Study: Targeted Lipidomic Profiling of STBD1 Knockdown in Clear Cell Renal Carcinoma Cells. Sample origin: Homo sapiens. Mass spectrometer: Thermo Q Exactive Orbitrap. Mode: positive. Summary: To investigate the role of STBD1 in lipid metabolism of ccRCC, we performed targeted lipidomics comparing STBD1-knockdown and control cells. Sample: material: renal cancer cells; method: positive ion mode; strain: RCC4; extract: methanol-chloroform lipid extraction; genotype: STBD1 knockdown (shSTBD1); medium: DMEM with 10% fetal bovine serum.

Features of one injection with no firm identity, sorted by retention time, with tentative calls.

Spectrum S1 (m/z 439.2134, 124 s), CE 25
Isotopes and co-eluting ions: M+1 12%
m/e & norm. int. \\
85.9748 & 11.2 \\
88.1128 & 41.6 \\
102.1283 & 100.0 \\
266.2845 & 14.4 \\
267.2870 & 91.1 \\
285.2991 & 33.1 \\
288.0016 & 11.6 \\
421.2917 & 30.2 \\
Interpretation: Fragments with one fitting formula: 102.1283 C6H16N+, 88.1128 C5H14N+.

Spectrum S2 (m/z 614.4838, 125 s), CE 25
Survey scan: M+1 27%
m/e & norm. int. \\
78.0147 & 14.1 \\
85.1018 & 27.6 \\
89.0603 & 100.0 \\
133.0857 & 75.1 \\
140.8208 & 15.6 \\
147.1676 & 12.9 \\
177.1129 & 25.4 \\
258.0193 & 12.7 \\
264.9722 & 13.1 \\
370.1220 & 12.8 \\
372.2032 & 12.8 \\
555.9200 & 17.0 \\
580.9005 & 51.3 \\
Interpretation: Tentatively CCCCCCCCCCCCCOCCOCCOCCOCCOCCOCCOCCOCCOCCO or a related isomer (C31H64O10, [M+NH4]+). Likely class: Organooxygen compounds. (p = 0.52).
Ranked candidates for C31H64O10 [M+NH4]+: CCCCCCCCCCCCCOCCOCCOCCOCCOCCOCCOCCOCCOCCO, p=0.39; CCCCCCCOCCOCCOCCOCCOCCOCCOCCOCCOCCOCCCCCC, p=0.07; none of these, p=0.54
Assigned peaks: 85.1018: C6H13+; 89.0603: C4H9O2+; 133.0857: C6H13O3+; 177.1129: C8H17O4+

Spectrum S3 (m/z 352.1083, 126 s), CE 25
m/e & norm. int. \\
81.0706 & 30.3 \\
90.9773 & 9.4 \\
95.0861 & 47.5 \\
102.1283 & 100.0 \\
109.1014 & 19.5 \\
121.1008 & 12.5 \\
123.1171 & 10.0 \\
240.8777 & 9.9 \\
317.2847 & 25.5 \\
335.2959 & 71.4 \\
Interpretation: Fragments with one fitting formula: 123.1171 C9H15+, 109.1014 C8H13+, 102.1283 C6H16N+, 95.0861 C7H11+, 81.0706 C6H9+. The spectrum may be mixed.

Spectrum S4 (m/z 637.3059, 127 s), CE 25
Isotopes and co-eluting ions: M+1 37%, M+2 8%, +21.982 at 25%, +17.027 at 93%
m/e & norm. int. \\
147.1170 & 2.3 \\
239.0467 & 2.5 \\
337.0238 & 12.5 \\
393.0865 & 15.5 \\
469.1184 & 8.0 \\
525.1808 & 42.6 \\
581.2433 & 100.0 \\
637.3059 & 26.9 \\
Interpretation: Tentative composition C33H51O8P2+. Another ion of the same compound would help confirm this.

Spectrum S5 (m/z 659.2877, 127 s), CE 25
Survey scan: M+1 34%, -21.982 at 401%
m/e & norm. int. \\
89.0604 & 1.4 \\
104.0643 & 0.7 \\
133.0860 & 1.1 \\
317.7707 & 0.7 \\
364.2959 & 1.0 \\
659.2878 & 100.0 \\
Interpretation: [M+Na]+ of C33H50O8P2; best candidate, uncertain: CC(C)(C)c1ccc(OP2(=O)OCC3(CO2)COP(=O)(Oc2ccc(C(C)(C)C)cc2C(C)(C)C)OC3)c(C(C)(C)C)c1. Another ion of the same compound would help confirm this. (p = 0.58)

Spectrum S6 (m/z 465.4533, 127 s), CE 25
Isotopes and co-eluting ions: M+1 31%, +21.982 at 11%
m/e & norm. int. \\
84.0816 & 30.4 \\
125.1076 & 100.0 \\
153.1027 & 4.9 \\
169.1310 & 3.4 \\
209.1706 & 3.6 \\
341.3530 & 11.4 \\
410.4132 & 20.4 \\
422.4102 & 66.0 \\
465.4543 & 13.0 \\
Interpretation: Fragments with one fitting formula: 125.1076 C7H13N2+, 84.0816 C5H10N+. Commonly read as 84.0816 (lysine or pipecolate immonium), though other structures fit.

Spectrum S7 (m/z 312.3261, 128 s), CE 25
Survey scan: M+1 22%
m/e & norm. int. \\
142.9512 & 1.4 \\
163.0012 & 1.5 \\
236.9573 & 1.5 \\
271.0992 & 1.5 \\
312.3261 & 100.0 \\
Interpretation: Tentative composition C20H42NO+. A better scan would help confirm this.

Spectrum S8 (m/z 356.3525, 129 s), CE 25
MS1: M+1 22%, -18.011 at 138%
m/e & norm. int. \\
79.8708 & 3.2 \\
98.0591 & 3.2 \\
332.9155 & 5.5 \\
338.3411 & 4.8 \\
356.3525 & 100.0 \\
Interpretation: Tentative composition C22H46NO2+.

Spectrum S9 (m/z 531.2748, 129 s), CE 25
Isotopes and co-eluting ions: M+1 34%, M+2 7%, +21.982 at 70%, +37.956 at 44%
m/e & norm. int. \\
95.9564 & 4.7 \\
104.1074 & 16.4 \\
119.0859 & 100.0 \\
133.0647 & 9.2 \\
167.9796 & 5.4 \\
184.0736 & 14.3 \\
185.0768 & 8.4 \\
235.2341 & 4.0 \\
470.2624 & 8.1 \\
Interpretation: Fragments with one fitting formula: 119.0859 C9H11+, 104.1074 C5H14NO+. Commonly read as 104.1074 (choline), though other structures fit.

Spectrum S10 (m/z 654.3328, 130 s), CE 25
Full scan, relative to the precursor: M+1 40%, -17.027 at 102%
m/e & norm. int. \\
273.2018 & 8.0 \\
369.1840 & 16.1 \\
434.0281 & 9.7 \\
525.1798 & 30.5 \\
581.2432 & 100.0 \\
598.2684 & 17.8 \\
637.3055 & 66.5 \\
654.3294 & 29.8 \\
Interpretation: Tentative composition C33H54NO8P2+.

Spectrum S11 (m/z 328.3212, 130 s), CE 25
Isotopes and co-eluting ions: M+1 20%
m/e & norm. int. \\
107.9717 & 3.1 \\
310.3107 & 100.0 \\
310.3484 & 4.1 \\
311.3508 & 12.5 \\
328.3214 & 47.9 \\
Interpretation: Ion formula C20H42NO2+; adduct and structure open.

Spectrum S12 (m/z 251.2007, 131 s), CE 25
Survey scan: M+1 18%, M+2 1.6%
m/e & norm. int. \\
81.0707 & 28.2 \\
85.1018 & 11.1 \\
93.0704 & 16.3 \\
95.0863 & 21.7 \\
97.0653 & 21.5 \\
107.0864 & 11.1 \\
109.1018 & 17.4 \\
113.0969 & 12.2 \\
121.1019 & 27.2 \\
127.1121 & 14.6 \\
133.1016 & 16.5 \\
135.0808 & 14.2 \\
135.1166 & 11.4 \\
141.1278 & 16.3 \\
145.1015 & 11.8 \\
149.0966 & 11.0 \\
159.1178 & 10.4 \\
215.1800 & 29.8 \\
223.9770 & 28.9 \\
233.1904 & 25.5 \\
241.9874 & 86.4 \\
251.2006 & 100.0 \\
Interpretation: Ion formula C16H27O2+; adduct and structure open. (p = 0.91).
Assigned peaks: 81.0707: C6H9+; 85.1018: C6H13+; 93.0704: C7H9+; 95.0863: C7H11+; 97.0653: C6H9O+; 107.0864: C8H11+; 109.1018: C8H13+; 113.0969: C7H13O+; 121.1019: C9H13+; 127.1121: C8H15O+; 133.1016: C10H13+; 135.0808: C9H11O+; 135.1166: C10H15+; 141.1278: C9H17O+; 149.0966: C10H13O+; 215.1800: C16H23+; 233.1904: C16H25O+; 251.2006: precursor

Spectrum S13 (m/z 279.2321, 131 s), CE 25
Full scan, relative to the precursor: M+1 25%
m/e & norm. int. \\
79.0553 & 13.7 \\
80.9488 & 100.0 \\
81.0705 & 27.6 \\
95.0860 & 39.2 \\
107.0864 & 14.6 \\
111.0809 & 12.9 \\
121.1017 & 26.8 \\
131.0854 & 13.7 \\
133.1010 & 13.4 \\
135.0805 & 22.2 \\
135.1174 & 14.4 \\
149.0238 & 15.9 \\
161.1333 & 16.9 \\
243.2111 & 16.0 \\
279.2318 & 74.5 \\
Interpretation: Ion formula C18H31O2+; adduct and structure open. (p = 1.00).
Assigned peaks: 79.0553: C6H7+; 81.0705: C6H9+; 95.0860: C7H11+; 107.0864: C8H11+; 111.0809: C7H11O+; 121.1017: C9H13+; 131.0854: C10H11+; 133.1010: C10H13+; 135.0805: C9H11O+; 135.1174: C10H15+; 161.1333: C12H17+; 243.2111: C18H27+; 279.2318: precursor

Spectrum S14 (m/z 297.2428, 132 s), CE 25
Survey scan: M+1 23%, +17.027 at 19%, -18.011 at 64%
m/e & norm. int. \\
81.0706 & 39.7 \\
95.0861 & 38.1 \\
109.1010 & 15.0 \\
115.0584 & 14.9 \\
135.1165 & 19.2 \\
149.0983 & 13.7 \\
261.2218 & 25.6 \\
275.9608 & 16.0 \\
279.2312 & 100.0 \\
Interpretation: Ion formula C18H33O3+; adduct and structure open. A better scan would help confirm this.

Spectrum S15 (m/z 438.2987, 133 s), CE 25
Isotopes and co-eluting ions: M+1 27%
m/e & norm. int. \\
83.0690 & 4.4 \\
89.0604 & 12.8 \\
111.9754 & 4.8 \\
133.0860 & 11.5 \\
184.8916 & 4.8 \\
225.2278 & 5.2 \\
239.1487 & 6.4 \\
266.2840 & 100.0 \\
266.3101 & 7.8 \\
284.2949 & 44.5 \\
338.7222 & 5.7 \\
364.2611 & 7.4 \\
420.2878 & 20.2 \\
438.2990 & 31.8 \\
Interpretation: Ion formula C21H45NO6P+; adduct and structure open. A better scan would help confirm this.

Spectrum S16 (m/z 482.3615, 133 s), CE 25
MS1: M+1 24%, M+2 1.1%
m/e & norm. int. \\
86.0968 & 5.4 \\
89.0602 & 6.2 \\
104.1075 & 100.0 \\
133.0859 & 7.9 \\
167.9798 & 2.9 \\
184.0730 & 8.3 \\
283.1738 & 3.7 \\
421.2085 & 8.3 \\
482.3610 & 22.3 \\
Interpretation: A weak lead: LPC O-16:0, C24H52NO6P, [M+H]+. (p = 0.67).
Assigned peaks: 86.0968: C5H12N+; 104.1075: C5H14NO+; 482.3610: precursor

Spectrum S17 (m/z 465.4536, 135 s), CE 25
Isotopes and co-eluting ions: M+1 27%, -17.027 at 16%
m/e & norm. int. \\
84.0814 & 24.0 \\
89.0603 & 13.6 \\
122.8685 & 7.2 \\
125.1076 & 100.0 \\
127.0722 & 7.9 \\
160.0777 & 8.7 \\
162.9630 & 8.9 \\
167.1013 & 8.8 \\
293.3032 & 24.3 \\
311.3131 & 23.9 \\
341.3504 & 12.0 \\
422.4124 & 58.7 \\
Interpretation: Fragments with one fitting formula: 125.1076 C7H13N2+, 89.0603 C4H9O2+, 84.0814 C5H10N+. Commonly read as 84.0814 (lysine or pipecolate immonium), though other structures fit. Tentative formulas, best first: C28H57N4O+, score 0.20.

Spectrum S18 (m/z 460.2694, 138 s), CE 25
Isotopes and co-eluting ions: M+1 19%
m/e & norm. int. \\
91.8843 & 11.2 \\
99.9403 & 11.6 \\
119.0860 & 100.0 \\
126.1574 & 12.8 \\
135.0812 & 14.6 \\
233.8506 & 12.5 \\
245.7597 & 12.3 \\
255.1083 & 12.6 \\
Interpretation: Tentative composition C26H38NO6+. A better scan would help confirm this. (p = 0.85).
Assigned peaks: 119.0860: C9H11+; 135.0812: C9H11O+

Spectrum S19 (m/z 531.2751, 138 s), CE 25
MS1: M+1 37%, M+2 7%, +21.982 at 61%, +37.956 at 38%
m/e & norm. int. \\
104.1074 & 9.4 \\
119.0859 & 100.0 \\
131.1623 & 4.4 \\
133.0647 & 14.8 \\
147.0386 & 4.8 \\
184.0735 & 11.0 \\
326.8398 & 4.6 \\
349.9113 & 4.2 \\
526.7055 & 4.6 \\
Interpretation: Fragments with one fitting formula: 119.0859 C9H11+, 104.1074 C5H14NO+.

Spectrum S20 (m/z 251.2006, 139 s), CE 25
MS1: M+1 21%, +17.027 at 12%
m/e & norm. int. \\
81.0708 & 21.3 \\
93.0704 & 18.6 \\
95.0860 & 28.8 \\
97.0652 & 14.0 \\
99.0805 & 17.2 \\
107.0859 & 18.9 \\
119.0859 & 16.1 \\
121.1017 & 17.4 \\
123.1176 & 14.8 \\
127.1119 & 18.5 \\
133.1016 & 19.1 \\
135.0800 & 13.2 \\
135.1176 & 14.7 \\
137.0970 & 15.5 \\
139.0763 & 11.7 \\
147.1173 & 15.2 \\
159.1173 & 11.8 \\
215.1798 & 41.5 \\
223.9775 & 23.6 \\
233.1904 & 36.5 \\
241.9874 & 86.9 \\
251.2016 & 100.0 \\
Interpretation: Ion formula C16H27O2+; adduct and structure open. (p = 0.91).
Assigned peaks: 81.0708: C6H9+; 93.0704: C7H9+; 95.0860: C7H11+; 97.0652: C6H9O+; 99.0805: C6H11O+; 107.0859: C8H11+; 119.0859: C9H11+; 121.1017: C9H13+; 123.1176: C9H15+; 127.1119: C8H15O+; 133.1016: C10H13+; 135.1176: C10H15+; 137.0970: C9H13O+; 139.0763: C8H11O2+; 147.1173: C11H15+; 215.1798: C16H23+; 233.1904: C16H25O+; 251.2016: precursor

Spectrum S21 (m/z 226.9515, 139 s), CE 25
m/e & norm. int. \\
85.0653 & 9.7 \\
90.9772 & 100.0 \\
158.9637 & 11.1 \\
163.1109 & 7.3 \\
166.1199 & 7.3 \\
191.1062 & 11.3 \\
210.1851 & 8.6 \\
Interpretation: Reads as salt cluster ion (C3HO4F3Na3+). (p = 0.97)

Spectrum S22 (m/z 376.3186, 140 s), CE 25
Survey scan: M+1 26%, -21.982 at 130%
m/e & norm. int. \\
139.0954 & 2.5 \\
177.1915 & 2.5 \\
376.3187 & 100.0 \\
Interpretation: Ion formula C22H43NNaO2+; adduct and structure open. Another ion of the same compound would help confirm this.
